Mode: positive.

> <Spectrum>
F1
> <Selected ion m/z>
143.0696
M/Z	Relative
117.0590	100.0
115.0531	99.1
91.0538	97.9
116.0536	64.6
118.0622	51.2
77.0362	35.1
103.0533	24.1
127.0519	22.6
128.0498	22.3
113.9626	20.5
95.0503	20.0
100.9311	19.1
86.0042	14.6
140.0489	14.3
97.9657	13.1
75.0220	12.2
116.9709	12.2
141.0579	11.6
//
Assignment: By mass alone: 91.0538 C7H7+. Retention time: 2.1 min.

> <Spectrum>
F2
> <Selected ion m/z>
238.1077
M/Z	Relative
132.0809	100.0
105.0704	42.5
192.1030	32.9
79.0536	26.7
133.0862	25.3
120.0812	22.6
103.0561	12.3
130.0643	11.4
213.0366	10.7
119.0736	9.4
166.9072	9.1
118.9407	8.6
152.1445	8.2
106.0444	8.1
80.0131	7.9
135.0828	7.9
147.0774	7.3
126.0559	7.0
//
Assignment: Ion C12H16NO4+, likely [M+H]+ of C12H15NO4; structure open. Likely class: Carboxylic acids and derivatives. Estimated probability 0.89. Retention time: 2.1 min.
Chance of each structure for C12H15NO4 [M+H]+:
  11% 2-[(2-methoxyacetyl)amino]-3-phenylpropanoic acid, COCC(=O)NC(Cc1ccccc1)C(=O)O
  89% none of these
Peak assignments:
  79.0536: C6H7+
  80.0131: C4H2NO+
  105.0704: C8H9+
  120.0812: C8H10N+
  130.0643: C9H8N+
  132.0809: C9H10N+

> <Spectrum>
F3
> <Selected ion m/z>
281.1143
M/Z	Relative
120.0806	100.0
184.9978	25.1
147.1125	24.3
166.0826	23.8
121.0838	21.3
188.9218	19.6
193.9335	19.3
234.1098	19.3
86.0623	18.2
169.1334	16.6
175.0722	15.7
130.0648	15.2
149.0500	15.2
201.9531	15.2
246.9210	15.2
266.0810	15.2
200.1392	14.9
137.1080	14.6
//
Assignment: Ion formula C13H17N2O5+; adduct and structure open. A better scan would help confirm this. Much of the strong signal is not assigned to this ion. Retention time: 2.2 min.

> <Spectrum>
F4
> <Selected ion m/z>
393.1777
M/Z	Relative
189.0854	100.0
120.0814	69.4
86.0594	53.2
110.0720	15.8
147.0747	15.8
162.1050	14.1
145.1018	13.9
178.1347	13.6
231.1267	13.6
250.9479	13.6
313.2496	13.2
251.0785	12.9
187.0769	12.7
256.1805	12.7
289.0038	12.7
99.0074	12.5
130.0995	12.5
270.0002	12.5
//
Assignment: Best ion formula, uncertain: C18H25N4O6+. A better scan would help confirm this. Retention time: 2.2 min.

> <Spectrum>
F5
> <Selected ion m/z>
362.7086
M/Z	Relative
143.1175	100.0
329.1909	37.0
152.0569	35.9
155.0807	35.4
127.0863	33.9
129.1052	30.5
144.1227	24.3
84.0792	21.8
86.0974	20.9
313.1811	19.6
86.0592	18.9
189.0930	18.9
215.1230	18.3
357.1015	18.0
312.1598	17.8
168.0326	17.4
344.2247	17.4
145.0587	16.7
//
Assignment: By mass alone: 155.0807 C7H11N2O2+, 143.1175 C7H15N2O+, 127.0863 C6H11N2O+, 86.0592 C4H8NO+. Retention time: 2.2 min.

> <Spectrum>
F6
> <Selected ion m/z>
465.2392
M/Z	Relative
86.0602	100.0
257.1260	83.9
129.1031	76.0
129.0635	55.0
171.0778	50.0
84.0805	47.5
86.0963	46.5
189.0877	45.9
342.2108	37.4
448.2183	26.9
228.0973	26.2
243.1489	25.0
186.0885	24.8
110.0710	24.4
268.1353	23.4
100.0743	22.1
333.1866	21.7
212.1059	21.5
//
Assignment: By mass alone: 110.0710 C5H8N3+, 86.0963 C5H12N+, 86.0602 C4H8NO+, 84.0805 C5H10N+. Retention time: 2.2 min.

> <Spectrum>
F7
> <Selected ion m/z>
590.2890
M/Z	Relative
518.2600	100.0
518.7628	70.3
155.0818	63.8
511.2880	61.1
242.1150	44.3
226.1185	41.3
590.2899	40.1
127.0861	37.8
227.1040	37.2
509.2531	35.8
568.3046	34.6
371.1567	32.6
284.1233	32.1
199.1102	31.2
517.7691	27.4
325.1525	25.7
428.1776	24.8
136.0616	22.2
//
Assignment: By mass alone: 136.0616 C5H6N5+, 127.0861 C6H11N2O+. Retention time: 2.2 min.

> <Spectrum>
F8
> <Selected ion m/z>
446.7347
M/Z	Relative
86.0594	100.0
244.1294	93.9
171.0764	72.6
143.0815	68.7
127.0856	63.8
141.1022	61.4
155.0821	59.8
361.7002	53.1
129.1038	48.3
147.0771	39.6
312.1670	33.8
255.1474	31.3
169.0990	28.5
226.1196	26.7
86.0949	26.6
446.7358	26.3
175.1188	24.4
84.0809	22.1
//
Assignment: By mass alone: 171.0764 C7H11N2O3+, 143.0815 C6H11N2O2+, 141.1022 C7H13N2O+, 86.0594 C4H8NO+, 84.0809 C5H10N+. Retention time: 2.2 min.

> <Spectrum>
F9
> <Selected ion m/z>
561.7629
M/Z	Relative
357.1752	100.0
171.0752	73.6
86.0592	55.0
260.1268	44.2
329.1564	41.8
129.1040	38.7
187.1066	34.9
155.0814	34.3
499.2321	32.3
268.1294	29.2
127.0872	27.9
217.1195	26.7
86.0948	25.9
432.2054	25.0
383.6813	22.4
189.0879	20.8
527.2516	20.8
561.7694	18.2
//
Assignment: By mass alone: 171.0752 C7H11N2O3+, 155.0814 C7H11N2O2+, 86.0592 C4H8NO+. Retention time: 2.3 min.

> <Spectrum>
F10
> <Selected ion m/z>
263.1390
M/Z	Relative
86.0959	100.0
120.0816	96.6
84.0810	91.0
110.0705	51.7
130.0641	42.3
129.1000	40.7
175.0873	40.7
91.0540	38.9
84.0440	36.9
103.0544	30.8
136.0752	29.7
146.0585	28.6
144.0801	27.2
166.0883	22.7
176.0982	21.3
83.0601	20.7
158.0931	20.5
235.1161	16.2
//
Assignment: Best ion formula, uncertain: C14H19N2O3+. Retention time: 2.3 min.

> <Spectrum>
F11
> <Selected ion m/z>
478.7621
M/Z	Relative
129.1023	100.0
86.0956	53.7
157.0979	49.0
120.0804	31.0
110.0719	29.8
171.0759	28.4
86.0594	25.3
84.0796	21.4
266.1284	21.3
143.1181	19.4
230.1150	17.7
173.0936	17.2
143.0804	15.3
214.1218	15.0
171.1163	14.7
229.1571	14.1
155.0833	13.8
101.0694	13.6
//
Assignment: By mass alone: 171.1163 C13H15+, 171.0759 C7H11N2O3+, 129.1023 C6H13N2O+, 120.0804 C8H10N+, 86.0956 C5H12N+, 86.0594 C4H8NO+. Retention time: 2.4 min.

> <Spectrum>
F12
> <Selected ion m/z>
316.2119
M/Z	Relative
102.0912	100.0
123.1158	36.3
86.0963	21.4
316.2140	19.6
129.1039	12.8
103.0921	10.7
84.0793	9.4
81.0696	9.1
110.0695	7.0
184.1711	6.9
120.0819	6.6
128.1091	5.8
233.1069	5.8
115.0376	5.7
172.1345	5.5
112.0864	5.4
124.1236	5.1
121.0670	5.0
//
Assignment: Ion C16H30NO5+, likely [M+H]+ of C16H29NO5; structure open. Estimated probability 0.78. Retention time: 2.4 min.
Chance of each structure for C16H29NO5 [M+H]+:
  40% COC(=O)CCC(=O)OCCN1C(C)(C)CC(O)CC1(C)C
  60% none of these
Peak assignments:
  81.0696: C6H9+
  86.0963: C5H12N+
  102.0912: C5H12NO+
  115.0376: C5H7O3+
  123.1158: C9H15+
  316.2140: precursor

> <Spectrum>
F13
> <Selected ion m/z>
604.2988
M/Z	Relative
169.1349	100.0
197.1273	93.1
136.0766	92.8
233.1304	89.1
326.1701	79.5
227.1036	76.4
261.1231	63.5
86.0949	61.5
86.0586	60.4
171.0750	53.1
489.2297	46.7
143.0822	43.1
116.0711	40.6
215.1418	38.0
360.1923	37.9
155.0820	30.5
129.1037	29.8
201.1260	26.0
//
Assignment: Ion formula C29H42N5O9+; adduct and structure open. Likely class: Polypeptides. Estimated probability 0.99. Retention time: 2.4 min.
Peak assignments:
  116.0711: C5H10NO2+
  155.0820: C7H11N2O2+
  171.0750: C7H11N2O3+
  197.1273: C10H17N2O2+
  201.1260: C14H17O+
  215.1418: C15H19O+
  261.1231: C14H17N2O3+
  326.1701: C15H24N3O5+

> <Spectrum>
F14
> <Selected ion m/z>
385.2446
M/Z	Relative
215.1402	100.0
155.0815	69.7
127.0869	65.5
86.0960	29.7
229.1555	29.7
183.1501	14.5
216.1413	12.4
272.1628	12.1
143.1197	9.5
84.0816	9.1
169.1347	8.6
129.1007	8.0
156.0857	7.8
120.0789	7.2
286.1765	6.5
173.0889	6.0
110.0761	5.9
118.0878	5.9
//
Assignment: Ion C18H33N4O5+, likely [M+H]+ of C18H32N4O5; structure open. Likely class: Polypeptides. A better scan would help confirm this. Estimated probability 0.93. Retention time: 2.4 min.
Chance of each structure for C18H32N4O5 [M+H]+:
  9% CC(C)CC(N)C(=O)NCC(=O)N1CCCC1C(=O)NC(C(=O)O)C(C)C (in silico)
  7% CCC(C)C(N)C(=O)NCC(=O)N1CCCC1C(=O)NC(C(=O)O)C(C)C (in silico)
  84% none of these
Peak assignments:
  86.0960: C5H12N+
  127.0869: C6H11N2O+
  155.0815: C7H11N2O2+
  272.1628: C17H22NO2+

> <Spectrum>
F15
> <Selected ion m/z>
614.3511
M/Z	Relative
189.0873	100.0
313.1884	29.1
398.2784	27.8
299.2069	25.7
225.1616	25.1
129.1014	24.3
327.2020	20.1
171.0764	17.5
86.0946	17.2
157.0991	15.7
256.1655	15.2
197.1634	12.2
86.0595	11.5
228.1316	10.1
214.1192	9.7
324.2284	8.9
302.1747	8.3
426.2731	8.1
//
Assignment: Ion C27H48N7O9+, likely [M+H]+ of C27H47N7O9; structure open. Estimated probability 0.87. Retention time: 2.5 min.
Peak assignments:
  86.0595: C4H8NO+
  129.1014: C6H13N2O+
  171.0764: C7H11N2O3+
  197.1634: C11H21N2O+
  228.1316: C8H16N6O2+•
  256.1655: C12H22N3O3+
  299.2069: C14H27N4O3+
  302.1747: C18H24NO3+
  327.2020: C15H27N4O4+
  398.2784: C24H36N3O2+
  426.2731: C25H36N3O3+

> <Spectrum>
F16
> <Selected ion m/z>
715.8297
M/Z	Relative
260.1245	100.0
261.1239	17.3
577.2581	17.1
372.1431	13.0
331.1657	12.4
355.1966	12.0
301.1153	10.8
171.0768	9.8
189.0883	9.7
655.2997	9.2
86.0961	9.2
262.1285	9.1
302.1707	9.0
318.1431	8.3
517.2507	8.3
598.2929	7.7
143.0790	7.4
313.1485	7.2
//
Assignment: By mass alone: 86.0961 C5H12N+. Retention time: 2.5 min.

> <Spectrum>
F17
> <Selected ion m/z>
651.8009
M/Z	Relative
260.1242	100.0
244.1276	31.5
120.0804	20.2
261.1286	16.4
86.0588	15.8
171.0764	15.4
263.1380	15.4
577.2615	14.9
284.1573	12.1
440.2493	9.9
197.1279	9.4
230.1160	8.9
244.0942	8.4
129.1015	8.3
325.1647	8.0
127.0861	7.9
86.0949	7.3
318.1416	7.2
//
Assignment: By mass alone: 171.0764 C7H11N2O3+, 129.1015 C6H13N2O+, 127.0861 C6H11N2O+, 120.0804 C8H10N+. Retention time: 2.5 min.

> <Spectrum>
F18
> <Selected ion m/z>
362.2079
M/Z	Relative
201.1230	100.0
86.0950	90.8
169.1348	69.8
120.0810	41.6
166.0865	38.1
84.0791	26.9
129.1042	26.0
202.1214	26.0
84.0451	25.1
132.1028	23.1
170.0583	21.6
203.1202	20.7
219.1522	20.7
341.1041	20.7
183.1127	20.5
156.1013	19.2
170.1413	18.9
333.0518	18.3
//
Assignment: Ion C19H28N3O4+, likely [M+H]+ of C19H27N3O4; structure open. Retention time: 2.5 min.

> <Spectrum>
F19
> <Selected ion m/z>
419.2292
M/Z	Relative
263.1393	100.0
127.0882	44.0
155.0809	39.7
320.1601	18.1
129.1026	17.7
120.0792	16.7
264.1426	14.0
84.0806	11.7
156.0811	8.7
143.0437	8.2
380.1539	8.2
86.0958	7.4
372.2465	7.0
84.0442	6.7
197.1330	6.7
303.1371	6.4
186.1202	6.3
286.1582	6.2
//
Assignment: Ion C21H31N4O5+, likely [M+H]+ of C21H30N4O5; structure open. Retention time: 2.6 min.

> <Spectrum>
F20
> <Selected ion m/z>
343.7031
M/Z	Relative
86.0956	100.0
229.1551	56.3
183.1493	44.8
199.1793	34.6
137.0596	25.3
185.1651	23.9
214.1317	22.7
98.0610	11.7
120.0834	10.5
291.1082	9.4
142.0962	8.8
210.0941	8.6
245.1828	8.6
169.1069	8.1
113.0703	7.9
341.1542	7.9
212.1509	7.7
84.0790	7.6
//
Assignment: By mass alone: 137.0596 C8H9O2+, 113.0703 C5H9N2O+, 86.0956 C5H12N+. Retention time: 2.6 min.

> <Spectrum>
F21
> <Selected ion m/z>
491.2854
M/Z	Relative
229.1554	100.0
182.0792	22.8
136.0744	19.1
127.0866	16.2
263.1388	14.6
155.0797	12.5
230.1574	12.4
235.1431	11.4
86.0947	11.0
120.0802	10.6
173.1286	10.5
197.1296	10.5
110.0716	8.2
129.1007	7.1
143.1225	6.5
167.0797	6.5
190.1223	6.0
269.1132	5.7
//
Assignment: Ion formula C25H39N4O6+; adduct and structure open. A better scan would help confirm this. Retention time: 2.6 min.

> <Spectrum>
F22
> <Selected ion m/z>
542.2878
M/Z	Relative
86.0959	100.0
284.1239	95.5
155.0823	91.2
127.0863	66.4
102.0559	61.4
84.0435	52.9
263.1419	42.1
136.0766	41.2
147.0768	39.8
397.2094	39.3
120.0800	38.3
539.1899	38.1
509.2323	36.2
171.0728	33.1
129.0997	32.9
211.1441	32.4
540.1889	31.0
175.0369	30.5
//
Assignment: By mass alone: 127.0863 C6H11N2O+, 120.0800 C8H10N+, 86.0959 C5H12N+, 84.0435 C4H6NO+. Retention time: 2.6 min.

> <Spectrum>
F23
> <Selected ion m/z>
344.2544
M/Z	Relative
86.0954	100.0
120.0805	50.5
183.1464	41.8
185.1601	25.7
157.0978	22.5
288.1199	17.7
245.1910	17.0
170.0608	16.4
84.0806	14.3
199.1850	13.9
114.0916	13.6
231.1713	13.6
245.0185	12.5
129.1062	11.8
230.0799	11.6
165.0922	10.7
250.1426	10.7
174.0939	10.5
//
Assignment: Best ion formula, uncertain: C17H34N3O4+. Retention time: 2.6 min.

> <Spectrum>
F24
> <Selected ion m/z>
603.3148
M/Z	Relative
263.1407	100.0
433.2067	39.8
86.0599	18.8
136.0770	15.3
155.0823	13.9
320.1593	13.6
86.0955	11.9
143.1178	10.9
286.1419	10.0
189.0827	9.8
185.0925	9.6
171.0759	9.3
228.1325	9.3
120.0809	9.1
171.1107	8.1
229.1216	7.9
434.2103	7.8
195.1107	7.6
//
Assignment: Ion C29H43N6O8+, likely [M+H]+ of C29H42N6O8; structure open. Likely class: Carboxylic acids and derivatives. A better scan would help confirm this. Estimated probability 0.91. Retention time: 2.6 min.
Peak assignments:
  86.0599: C4H8NO+
  86.0955: C5H12N+
  120.0809: C8H10N+
  143.1178: C7H15N2O+
  171.0759: C7H11N2O3+
  185.0925: C8H13N2O3+
  229.1216: C15H17O2+
  263.1407: C17H17N3+•
  320.1593: C16H22N3O4+
  433.2067: C21H29N4O6+

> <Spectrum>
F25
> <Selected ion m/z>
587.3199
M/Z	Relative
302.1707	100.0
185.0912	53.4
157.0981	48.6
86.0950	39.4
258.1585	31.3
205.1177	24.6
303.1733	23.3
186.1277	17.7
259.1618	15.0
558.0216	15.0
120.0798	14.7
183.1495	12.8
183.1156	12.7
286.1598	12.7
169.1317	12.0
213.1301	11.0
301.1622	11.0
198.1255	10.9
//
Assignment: Ion C29H43N6O7+, likely [M+H]+ of C29H42N6O7; structure open. A better scan would help confirm this. Estimated probability 0.79. Retention time: 2.7 min.
Peak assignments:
  120.0798: C8H10N+
  183.1156: C14H15+
  183.1495: C10H19N2O+
  185.0912: C8H13N2O3+
  186.1277: C13H16N+
  205.1177: C8H17N2O4+
  258.1585: C15H20N3O+
  286.1598: C9H24N3O7+
  301.1622: C13H23N3O5+•
  302.1707: C13H24N3O5+

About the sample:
Organism or sample type: Mobiluncus mulieris
MS platform: maXis
Method: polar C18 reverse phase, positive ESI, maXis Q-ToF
Time: 72 h anaerobic incubation
Medium: fecal culture medium with bile salts
Strain: Mobiluncus mulieris UPII 28_I
Material: bacterial culture
Extract: methanol
Data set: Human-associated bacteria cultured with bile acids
